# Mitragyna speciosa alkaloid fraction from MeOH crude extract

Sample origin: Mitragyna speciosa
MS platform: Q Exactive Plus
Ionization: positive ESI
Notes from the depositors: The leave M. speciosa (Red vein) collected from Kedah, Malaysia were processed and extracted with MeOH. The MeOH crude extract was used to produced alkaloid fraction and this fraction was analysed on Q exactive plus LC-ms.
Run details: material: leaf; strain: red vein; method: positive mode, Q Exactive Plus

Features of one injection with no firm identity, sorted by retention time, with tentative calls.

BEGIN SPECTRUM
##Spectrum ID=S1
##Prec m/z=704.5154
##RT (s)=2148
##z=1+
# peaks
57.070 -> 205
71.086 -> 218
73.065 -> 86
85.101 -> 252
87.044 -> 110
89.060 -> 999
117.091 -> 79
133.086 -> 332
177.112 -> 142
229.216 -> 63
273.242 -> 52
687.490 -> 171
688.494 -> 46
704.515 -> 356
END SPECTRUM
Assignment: [M+NH4]+ of C34H70O13; a weak lead is CCCCCCCCCCOCCOCCOCCOCCOCCOCCOCCOCCOCCOCCOCCOCCO or something close to it. Likely class: Organooxygen compounds. Estimated probability 0.51.
Possible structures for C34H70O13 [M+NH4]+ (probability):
CCCCCCCCCCOCCOCCOCCOCCOCCOCCOCCOCCOCCOCCOCCOCCO (0.51)
not listed (0.49)
Fragment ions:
57.070 C4H9+
71.086 C5H11+
73.065 C4H9O+
85.101 C6H13+
87.044 C4H7O2+
89.060 C4H9O2+
117.091 C6H13O2+
133.086 C6H13O3+
177.112 C8H17O4+
229.216 C14H29O2+
273.242 C16H33O3+
687.490 C34H71O13+
704.515 C34H74NO13+ (precursor)

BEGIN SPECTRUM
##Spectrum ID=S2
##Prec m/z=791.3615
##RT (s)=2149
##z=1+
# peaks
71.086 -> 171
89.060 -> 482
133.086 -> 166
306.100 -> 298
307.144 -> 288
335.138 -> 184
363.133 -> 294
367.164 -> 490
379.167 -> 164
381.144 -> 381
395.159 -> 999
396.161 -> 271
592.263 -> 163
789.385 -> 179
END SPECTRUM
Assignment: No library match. No formula scored well. By mass alone: 89.060 C4H9O2+, 71.086 C5H11+. Commonly read as 89.060 (polyethylene glycol unit), though other structures fit.

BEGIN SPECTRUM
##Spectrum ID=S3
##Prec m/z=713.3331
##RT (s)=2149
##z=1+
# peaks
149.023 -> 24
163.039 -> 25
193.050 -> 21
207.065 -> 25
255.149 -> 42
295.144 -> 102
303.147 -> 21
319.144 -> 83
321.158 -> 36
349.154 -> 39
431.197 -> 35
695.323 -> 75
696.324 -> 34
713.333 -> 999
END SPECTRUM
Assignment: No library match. Tentative formulas, best first: C43H45N4O6+ (91% of fragment height). Neutral losses: H2O to 695.323.

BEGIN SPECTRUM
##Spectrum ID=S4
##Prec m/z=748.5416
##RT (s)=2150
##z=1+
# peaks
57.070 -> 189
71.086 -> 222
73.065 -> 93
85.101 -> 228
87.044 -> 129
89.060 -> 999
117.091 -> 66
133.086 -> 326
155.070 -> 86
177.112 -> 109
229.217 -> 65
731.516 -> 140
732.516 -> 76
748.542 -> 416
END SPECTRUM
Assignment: [M+NH4]+ of C36H74O14; a weak lead is CCCCCCCCCCOCCOCCOCCOCCOCCOCCOCCOCCOCCOCCOCCOCCOCCO or something close to it. Likely class: Organooxygen compounds. Estimated probability 0.58.
Possible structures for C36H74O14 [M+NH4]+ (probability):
CCCCCCCCCCOCCOCCOCCOCCOCCOCCOCCOCCOCCOCCOCCOCCOCCO (0.58)
not listed (0.42)
Fragment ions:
57.070 C4H9+
71.086 C5H11+
73.065 C4H9O+
85.101 C6H13+
87.044 C4H7O2+
89.060 C4H9O2+
117.091 C6H13O2+
133.086 C6H13O3+
155.070 C8H11O3+
177.112 C8H17O4+
229.217 C14H29O2+
731.516 C36H75O14+
748.542 C36H78NO14+ (precursor)

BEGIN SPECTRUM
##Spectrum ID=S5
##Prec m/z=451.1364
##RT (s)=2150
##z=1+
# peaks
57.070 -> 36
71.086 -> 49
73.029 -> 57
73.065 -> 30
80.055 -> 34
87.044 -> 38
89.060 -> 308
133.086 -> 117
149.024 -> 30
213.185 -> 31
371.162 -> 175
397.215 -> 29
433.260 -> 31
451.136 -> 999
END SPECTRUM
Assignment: Ion formula probably C23H24NaO8+. Estimated probability 0.66.
Fragment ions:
57.070 C4H9+
71.086 C5H11+
73.029 C3H5O2+
73.065 C4H9O+
87.044 C4H7O2+
89.060 C4H9O2+
133.086 C6H13O3+
149.024 C8H5O3+
451.136 C23H24NaO8+ (precursor)

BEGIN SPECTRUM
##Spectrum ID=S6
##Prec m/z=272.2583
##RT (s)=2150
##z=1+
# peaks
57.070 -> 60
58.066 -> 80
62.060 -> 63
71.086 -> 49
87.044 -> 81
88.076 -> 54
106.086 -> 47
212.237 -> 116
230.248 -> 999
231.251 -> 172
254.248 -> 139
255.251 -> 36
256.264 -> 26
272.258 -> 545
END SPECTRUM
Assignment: [M+H]+ of C16H33NO2; a weak lead is N-dodecyl-N-(2-hydroxyethyl)acetamide, CCCCCCCCCCCCN(CCO)C(C)=O or something close to it. Likely class: Carboxylic acids and derivatives. Estimated probability 0.68.
Possible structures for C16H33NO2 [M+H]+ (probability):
N-dodecyl-N-(2-hydroxyethyl)acetamide, CCCCCCCCCCCCN(CCO)C(C)=O (0.68)
not listed (0.32)
Fragment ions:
57.070 C4H9+
58.066 C3H8N+
62.060 C2H8NO+
71.086 C5H11+
87.044 C4H7O2+
88.076 C4H10NO+
106.086 C4H12NO2+
212.237 C14H30N+
230.248 C14H32NO+
254.248 C16H32NO+
272.258 C16H34NO2+ (precursor)

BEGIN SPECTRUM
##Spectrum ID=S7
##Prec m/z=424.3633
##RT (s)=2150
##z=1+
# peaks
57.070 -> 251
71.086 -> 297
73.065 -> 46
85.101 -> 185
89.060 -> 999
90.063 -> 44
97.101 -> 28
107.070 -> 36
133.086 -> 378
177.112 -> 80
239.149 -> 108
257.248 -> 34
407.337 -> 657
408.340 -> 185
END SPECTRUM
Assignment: [M+NH4]+ of C22H46O6; probably Laureth-5, CCCCCCCCCCCCOCCOCCOCCOCCOCCO or a near isomer. Likely class: Organooxygen compounds. Estimated probability 0.85.
Possible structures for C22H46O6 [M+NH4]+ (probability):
Laureth-5, CCCCCCCCCCCCOCCOCCOCCOCCOCCO (0.37)
not listed (0.63)
Fragment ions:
57.070 C4H9+
71.086 C5H11+
73.065 C4H9O+
85.101 C6H13+
239.149 C10H23O6+
407.337 C22H47O6+

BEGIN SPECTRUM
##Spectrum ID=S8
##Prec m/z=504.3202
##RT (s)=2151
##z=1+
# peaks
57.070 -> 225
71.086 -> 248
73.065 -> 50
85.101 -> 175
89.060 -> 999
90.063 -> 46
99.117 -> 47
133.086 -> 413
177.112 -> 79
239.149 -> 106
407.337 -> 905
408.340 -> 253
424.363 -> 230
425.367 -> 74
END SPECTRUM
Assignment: [M+NH4]+ of C22H46O9S; probably C12-alkyl-5-ethoxy-sulfate, CCCCCCCCCCCCOCCOCCOCCOCCOCCOS(=O)(=O)O or a near isomer. Likely class: Organic sulfuric acids and derivatives. Estimated probability 0.72.
Possible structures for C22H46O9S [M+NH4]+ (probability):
C12-alkyl-5-ethoxy-sulfate, CCCCCCCCCCCCOCCOCCOCCOCCOCCOS(=O)(=O)O (0.72)
not listed (0.28)
Fragment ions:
57.070 C4H9+
71.086 C5H11+
73.065 C4H9O+
85.101 C6H13+
89.060 C4H9O2+
99.117 C7H15+
133.086 C6H13O3+
177.112 C8H17O4+
239.149 C10H23O6+
407.337 C22H47O6+
